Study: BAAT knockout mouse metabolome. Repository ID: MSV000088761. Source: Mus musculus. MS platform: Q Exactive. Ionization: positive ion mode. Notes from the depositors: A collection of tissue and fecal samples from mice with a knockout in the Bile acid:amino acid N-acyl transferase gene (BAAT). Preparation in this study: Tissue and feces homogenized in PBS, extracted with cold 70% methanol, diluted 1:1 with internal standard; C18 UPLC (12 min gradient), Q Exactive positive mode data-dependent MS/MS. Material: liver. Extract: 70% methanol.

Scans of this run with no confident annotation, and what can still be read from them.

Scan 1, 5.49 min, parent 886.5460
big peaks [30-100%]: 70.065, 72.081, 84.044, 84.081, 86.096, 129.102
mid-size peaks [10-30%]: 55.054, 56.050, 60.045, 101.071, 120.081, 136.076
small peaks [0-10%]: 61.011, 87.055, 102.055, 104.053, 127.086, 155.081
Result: By mass alone: 155.081 C7H11N2O2+, 136.076 C8H10NO+, 127.086 C6H11N2O+, 102.055 C4H8NO2+, 101.071 C4H9N2O+, 87.055 C3H7N2O+, 86.096 C5H12N+, 84.081 C5H10N+, 84.044 C4H6NO+, 72.081 C4H10N+, 70.065 C4H8N+, 60.045 C2H6NO+, 56.050 C3H6N+, 55.054 C4H7+. Commonly read as 136.076 (tyrosine immonium), 86.096 (leucine or isoleucine immonium), 84.081 (lysine or pipecolate immonium), though other structures fit.

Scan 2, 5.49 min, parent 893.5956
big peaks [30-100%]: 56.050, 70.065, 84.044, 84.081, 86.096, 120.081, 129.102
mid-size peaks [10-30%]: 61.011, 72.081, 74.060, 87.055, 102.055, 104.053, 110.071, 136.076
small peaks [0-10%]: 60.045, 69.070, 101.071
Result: By mass alone: 136.076 C8H10NO+, 110.071 C5H8N3+, 102.055 C4H8NO2+, 101.071 C4H9N2O+, 87.055 C3H7N2O+, 86.096 C5H12N+, 84.081 C5H10N+, 84.044 C4H6NO+, 74.060 C3H8NO+, 72.081 C4H10N+, 70.065 C4H8N+, 69.070 C5H9+, 60.045 C2H6NO+, 56.050 C3H6N+. Commonly read as 86.096 (leucine or isoleucine immonium), 84.081 (lysine or pipecolate immonium), 84.044 (glutamate or glutamine fragment), though other structures fit.

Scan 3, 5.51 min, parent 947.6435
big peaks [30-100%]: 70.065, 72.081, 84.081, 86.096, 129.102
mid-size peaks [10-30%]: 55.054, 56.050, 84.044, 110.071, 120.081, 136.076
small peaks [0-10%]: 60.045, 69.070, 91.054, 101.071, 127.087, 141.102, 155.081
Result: By mass alone: 155.081 C7H11N2O2+, 141.102 C7H13N2O+, 136.076 C8H10NO+, 127.087 C6H11N2O+, 110.071 C5H8N3+, 101.071 C4H9N2O+, 91.054 C7H7+, 86.096 C5H12N+, 84.081 C5H10N+, 84.044 C4H6NO+, 72.081 C4H10N+, 70.065 C4H8N+, 69.070 C5H9+, 60.045 C2H6NO+, 56.050 C3H6N+, 55.054 C4H7+. Commonly read as 136.076 (tyrosine immonium), 86.096 (leucine or isoleucine immonium), 84.081 (lysine or pipecolate immonium), though other structures fit.

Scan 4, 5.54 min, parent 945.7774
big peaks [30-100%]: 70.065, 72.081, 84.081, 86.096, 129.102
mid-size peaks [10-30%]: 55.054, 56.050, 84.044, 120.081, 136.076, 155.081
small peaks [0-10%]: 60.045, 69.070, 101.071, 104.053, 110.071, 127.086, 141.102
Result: By mass alone: 155.081 C7H11N2O2+, 141.102 C7H13N2O+, 136.076 C8H10NO+, 127.086 C6H11N2O+, 110.071 C5H8N3+, 101.071 C4H9N2O+, 86.096 C5H12N+, 84.081 C5H10N+, 84.044 C4H6NO+, 72.081 C4H10N+, 70.065 C4H8N+, 69.070 C5H9+, 60.045 C2H6NO+, 56.050 C3H6N+, 55.054 C4H7+. Commonly read as 136.076 (tyrosine immonium), 86.096 (leucine or isoleucine immonium), 84.081 (lysine or pipecolate immonium), though other structures fit.

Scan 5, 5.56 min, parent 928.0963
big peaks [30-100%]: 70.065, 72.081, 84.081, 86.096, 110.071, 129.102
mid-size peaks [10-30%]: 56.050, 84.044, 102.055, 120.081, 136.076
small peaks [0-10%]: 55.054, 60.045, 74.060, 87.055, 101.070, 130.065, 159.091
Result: By mass alone: 136.076 C8H10NO+, 130.065 C9H8N+, 110.071 C5H8N3+, 102.055 C4H8NO2+, 101.070 C4H9N2O+, 87.055 C3H7N2O+, 86.096 C5H12N+, 84.081 C5H10N+, 84.044 C4H6NO+, 74.060 C3H8NO+, 72.081 C4H10N+, 70.065 C4H8N+, 60.045 C2H6NO+, 56.050 C3H6N+, 55.054 C4H7+. Commonly read as 136.076 (tyrosine immonium), 110.071 (histidine immonium), 86.096 (leucine or isoleucine immonium), though other structures fit.

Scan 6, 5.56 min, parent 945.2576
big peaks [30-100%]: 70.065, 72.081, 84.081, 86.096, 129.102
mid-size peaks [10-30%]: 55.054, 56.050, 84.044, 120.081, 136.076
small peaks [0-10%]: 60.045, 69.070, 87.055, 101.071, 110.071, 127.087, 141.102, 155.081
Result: By mass alone: 155.081 C7H11N2O2+, 141.102 C7H13N2O+, 136.076 C8H10NO+, 127.087 C6H11N2O+, 110.071 C5H8N3+, 101.071 C4H9N2O+, 87.055 C3H7N2O+, 86.096 C5H12N+, 84.081 C5H10N+, 84.044 C4H6NO+, 72.081 C4H10N+, 70.065 C4H8N+, 69.070 C5H9+, 60.045 C2H6NO+, 56.050 C3H6N+, 55.054 C4H7+. Commonly read as 136.076 (tyrosine immonium), 86.096 (leucine or isoleucine immonium), 84.081 (lysine or pipecolate immonium), though other structures fit.

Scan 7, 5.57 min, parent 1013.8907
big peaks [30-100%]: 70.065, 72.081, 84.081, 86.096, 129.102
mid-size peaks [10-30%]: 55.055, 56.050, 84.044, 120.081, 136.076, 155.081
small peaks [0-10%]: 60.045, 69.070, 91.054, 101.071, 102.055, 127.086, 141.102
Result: By mass alone: 155.081 C7H11N2O2+, 141.102 C7H13N2O+, 136.076 C8H10NO+, 127.086 C6H11N2O+, 102.055 C4H8NO2+, 101.071 C4H9N2O+, 91.054 C7H7+, 86.096 C5H12N+, 84.081 C5H10N+, 84.044 C4H6NO+, 72.081 C4H10N+, 70.065 C4H8N+, 69.070 C5H9+, 60.045 C2H6NO+, 56.050 C3H6N+, 55.055 C4H7+. Commonly read as 136.076 (tyrosine immonium), 86.096 (leucine or isoleucine immonium), 84.081 (lysine or pipecolate immonium), though other structures fit.

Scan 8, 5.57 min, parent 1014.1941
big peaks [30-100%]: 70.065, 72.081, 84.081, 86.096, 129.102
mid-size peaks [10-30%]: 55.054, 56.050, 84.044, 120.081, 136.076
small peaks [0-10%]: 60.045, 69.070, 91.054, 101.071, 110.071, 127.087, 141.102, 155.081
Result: By mass alone: 155.081 C7H11N2O2+, 141.102 C7H13N2O+, 136.076 C8H10NO+, 127.087 C6H11N2O+, 110.071 C5H8N3+, 101.071 C4H9N2O+, 91.054 C7H7+, 86.096 C5H12N+, 84.081 C5H10N+, 84.044 C4H6NO+, 72.081 C4H10N+, 70.065 C4H8N+, 69.070 C5H9+, 60.045 C2H6NO+, 56.050 C3H6N+, 55.054 C4H7+. Commonly read as 136.076 (tyrosine immonium), 86.096 (leucine or isoleucine immonium), 84.081 (lysine or pipecolate immonium), though other structures fit.

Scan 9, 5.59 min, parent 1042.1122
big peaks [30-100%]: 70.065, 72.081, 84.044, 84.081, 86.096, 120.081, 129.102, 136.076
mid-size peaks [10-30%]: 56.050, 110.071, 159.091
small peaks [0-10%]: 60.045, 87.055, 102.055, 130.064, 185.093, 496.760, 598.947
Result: By mass alone: 159.091 C10H11N2+, 136.076 C8H10NO+, 130.064 C9H8N+, 110.071 C5H8N3+, 102.055 C4H8NO2+, 87.055 C3H7N2O+, 86.096 C5H12N+, 84.081 C5H10N+, 84.044 C4H6NO+, 72.081 C4H10N+, 70.065 C4H8N+, 60.045 C2H6NO+, 56.050 C3H6N+. Commonly read as 136.076 (tyrosine immonium), 110.071 (histidine immonium), 86.096 (leucine or isoleucine immonium), though other structures fit.

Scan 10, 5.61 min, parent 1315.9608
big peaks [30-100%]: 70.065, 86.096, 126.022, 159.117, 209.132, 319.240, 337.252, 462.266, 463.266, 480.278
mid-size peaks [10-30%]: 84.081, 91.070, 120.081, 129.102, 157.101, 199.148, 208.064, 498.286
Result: By mass alone: 159.117 C12H15+, 157.101 C12H13+, 86.096 C5H12N+, 84.081 C5H10N+, 70.065 C4H8N+. Commonly read as 86.096 (leucine or isoleucine immonium), 84.081 (lysine or pipecolate immonium), 70.065 (proline immonium), though other structures fit.

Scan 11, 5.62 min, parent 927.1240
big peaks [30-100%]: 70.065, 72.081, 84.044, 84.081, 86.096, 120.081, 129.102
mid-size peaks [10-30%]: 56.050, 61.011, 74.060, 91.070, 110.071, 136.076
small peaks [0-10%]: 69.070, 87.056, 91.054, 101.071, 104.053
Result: By mass alone: 136.076 C8H10NO+, 110.071 C5H8N3+, 101.071 C4H9N2O+, 91.054 C7H7+, 87.056 C3H7N2O+, 86.096 C5H12N+, 84.081 C5H10N+, 84.044 C4H6NO+, 74.060 C3H8NO+, 72.081 C4H10N+, 70.065 C4H8N+, 69.070 C5H9+, 56.050 C3H6N+. Commonly read as 136.076 (tyrosine immonium), 110.071 (histidine immonium), 86.096 (leucine or isoleucine immonium), though other structures fit.

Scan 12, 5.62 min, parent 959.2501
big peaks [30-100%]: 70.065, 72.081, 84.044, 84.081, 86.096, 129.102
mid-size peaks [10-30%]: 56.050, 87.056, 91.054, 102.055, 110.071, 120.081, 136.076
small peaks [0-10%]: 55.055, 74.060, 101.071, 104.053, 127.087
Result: By mass alone: 136.076 C8H10NO+, 127.087 C6H11N2O+, 102.055 C4H8NO2+, 101.071 C4H9N2O+, 91.054 C7H7+, 87.056 C3H7N2O+, 86.096 C5H12N+, 84.081 C5H10N+, 84.044 C4H6NO+, 74.060 C3H8NO+, 72.081 C4H10N+, 70.065 C4H8N+, 56.050 C3H6N+, 55.055 C4H7+. Commonly read as 136.076 (tyrosine immonium), 86.096 (leucine or isoleucine immonium), 84.081 (lysine or pipecolate immonium), though other structures fit.

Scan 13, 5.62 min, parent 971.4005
big peaks [30-100%]: 70.065 [C4H8N+], 72.081 [C4H10N+], 84.081 [C5H10N+], 86.096 [C5H12N+], 110.071 [C5H8N3+]
mid-size peaks [10-30%]: 56.050 [C3H6N+], 74.060 [C3H8NO+], 84.044 [C4H6NO+], 120.081, 129.102, 136.076 [C8H10NO+]
small peaks [0-10%]: 55.054 [C4H7+], 69.070 [C5H9+], 102.055 [C4H8NO2+], 130.065 [C9H8N+], 137.079, 159.091 [C10H11N2+], 647.690
Result: Best ion formula, uncertain: C45H55N12O13+.

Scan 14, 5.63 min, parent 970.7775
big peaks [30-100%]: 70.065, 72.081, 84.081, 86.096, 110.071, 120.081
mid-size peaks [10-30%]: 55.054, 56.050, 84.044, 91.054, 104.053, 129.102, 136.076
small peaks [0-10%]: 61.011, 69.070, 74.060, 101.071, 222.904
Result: By mass alone: 136.076 C8H10NO+, 110.071 C5H8N3+, 101.071 C4H9N2O+, 91.054 C7H7+, 86.096 C5H12N+, 84.081 C5H10N+, 84.044 C4H6NO+, 74.060 C3H8NO+, 72.081 C4H10N+, 70.065 C4H8N+, 69.070 C5H9+, 56.050 C3H6N+, 55.054 C4H7+. Commonly read as 136.076 (tyrosine immonium), 110.071 (histidine immonium), 86.096 (leucine or isoleucine immonium), though other structures fit.

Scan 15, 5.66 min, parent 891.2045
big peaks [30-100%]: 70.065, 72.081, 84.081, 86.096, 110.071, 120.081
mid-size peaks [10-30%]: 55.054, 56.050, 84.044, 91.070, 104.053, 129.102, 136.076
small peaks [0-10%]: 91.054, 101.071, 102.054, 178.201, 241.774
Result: By mass alone: 136.076 C8H10NO+, 110.071 C5H8N3+, 102.054 C4H8NO2+, 101.071 C4H9N2O+, 91.054 C7H7+, 86.096 C5H12N+, 84.081 C5H10N+, 84.044 C4H6NO+, 72.081 C4H10N+, 70.065 C4H8N+, 56.050 C3H6N+, 55.054 C4H7+. Commonly read as 136.076 (tyrosine immonium), 110.071 (histidine immonium), 86.096 (leucine or isoleucine immonium), though other structures fit.

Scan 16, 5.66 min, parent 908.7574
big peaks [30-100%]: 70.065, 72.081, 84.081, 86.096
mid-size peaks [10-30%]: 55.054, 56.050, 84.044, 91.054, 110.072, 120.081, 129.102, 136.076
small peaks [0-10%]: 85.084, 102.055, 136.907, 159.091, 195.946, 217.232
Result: By mass alone: 159.091 C10H11N2+, 136.076 C8H10NO+, 102.055 C4H8NO2+, 91.054 C7H7+, 86.096 C5H12N+, 84.081 C5H10N+, 84.044 C4H6NO+, 72.081 C4H10N+, 70.065 C4H8N+, 56.050 C3H6N+, 55.054 C4H7+. Commonly read as 136.076 (tyrosine immonium), 86.096 (leucine or isoleucine immonium), 84.081 (lysine or pipecolate immonium), though other structures fit.

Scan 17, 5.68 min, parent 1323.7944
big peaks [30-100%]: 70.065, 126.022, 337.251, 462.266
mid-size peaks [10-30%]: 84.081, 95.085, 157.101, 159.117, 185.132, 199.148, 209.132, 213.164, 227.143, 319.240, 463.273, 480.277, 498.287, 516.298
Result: By mass alone: 159.117 C12H15+, 157.101 C12H13+, 95.085 C7H11+, 84.081 C5H10N+, 70.065 C4H8N+. Commonly read as 84.081 (lysine or pipecolate immonium), 70.065 (proline immonium), though other structures fit.

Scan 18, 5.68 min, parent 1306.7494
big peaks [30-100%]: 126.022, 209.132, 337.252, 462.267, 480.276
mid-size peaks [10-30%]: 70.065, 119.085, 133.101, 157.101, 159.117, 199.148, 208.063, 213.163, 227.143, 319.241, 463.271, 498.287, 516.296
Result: By mass alone: 159.117 C12H15+, 157.101 C12H13+, 133.101 C10H13+, 119.085 C9H11+, 70.065 C4H8N+.

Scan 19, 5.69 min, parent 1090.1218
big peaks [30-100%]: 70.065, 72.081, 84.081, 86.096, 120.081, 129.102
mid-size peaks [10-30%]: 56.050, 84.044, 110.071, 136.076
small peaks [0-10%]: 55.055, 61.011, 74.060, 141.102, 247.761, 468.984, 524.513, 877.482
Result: By mass alone: 141.102 C7H13N2O+, 136.076 C8H10NO+, 110.071 C5H8N3+, 86.096 C5H12N+, 84.081 C5H10N+, 84.044 C4H6NO+, 74.060 C3H8NO+, 72.081 C4H10N+, 70.065 C4H8N+, 56.050 C3H6N+, 55.055 C4H7+. Commonly read as 136.076 (tyrosine immonium), 110.071 (histidine immonium), 86.096 (leucine or isoleucine immonium), though other structures fit.

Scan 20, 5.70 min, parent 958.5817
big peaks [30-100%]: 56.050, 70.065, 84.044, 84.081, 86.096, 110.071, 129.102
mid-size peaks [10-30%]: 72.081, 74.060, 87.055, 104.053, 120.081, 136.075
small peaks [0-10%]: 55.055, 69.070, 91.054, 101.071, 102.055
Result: By mass alone: 110.071 C5H8N3+, 102.055 C4H8NO2+, 101.071 C4H9N2O+, 91.054 C7H7+, 87.055 C3H7N2O+, 86.096 C5H12N+, 84.081 C5H10N+, 84.044 C4H6NO+, 74.060 C3H8NO+, 72.081 C4H10N+, 70.065 C4H8N+, 69.070 C5H9+, 56.050 C3H6N+, 55.055 C4H7+. Commonly read as 110.071 (histidine immonium), 86.096 (leucine or isoleucine immonium), 84.081 (lysine or pipecolate immonium), though other structures fit.

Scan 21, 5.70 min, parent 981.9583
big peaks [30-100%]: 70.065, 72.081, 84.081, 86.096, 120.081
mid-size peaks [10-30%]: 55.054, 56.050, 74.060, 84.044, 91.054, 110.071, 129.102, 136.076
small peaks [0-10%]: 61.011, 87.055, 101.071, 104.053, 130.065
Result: By mass alone: 136.076 C8H10NO+, 130.065 C9H8N+, 110.071 C5H8N3+, 101.071 C4H9N2O+, 91.054 C7H7+, 87.055 C3H7N2O+, 86.096 C5H12N+, 84.081 C5H10N+, 84.044 C4H6NO+, 74.060 C3H8NO+, 72.081 C4H10N+, 70.065 C4H8N+, 56.050 C3H6N+, 55.054 C4H7+. Commonly read as 136.076 (tyrosine immonium), 110.071 (histidine immonium), 86.096 (leucine or isoleucine immonium), though other structures fit.

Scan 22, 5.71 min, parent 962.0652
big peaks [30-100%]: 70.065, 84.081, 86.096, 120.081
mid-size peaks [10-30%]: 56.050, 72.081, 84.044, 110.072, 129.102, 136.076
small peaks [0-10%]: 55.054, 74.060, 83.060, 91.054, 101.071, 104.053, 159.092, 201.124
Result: By mass alone: 159.092 C10H11N2+, 136.076 C8H10NO+, 101.071 C4H9N2O+, 91.054 C7H7+, 86.096 C5H12N+, 84.081 C5H10N+, 84.044 C4H6NO+, 83.060 C4H7N2+, 74.060 C3H8NO+, 72.081 C4H10N+, 70.065 C4H8N+, 56.050 C3H6N+, 55.054 C4H7+. Commonly read as 86.096 (leucine or isoleucine immonium), 84.081 (lysine or pipecolate immonium), 84.044 (glutamate or glutamine fragment), though other structures fit.

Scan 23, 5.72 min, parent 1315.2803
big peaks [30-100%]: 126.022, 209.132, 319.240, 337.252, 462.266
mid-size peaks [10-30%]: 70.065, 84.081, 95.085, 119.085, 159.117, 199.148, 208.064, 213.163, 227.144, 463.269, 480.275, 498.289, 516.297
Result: By mass alone: 159.117 C12H15+, 119.085 C9H11+, 95.085 C7H11+, 84.081 C5H10N+, 70.065 C4H8N+. Commonly read as 84.081 (lysine or pipecolate immonium), 70.065 (proline immonium), though other structures fit.

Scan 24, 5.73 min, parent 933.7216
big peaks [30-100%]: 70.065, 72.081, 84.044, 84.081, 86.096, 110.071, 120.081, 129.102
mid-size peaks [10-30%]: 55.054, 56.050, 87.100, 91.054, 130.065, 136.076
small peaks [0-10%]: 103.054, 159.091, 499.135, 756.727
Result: By mass alone: 159.091 C10H11N2+, 136.076 C8H10NO+, 130.065 C9H8N+, 110.071 C5H8N3+, 103.054 C8H7+, 91.054 C7H7+, 86.096 C5H12N+, 84.081 C5H10N+, 84.044 C4H6NO+, 72.081 C4H10N+, 70.065 C4H8N+, 56.050 C3H6N+, 55.054 C4H7+. Commonly read as 136.076 (tyrosine immonium), 110.071 (histidine immonium), 86.096 (leucine or isoleucine immonium), though other structures fit.

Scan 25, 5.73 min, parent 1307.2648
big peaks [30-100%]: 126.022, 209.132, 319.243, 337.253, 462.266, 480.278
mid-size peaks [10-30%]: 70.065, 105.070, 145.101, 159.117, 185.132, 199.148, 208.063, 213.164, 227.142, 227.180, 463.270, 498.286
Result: By mass alone: 159.117 C12H15+, 145.101 C11H13+, 105.070 C8H9+, 70.065 C4H8N+. Commonly read as 70.065 (proline immonium), though other structures fit.
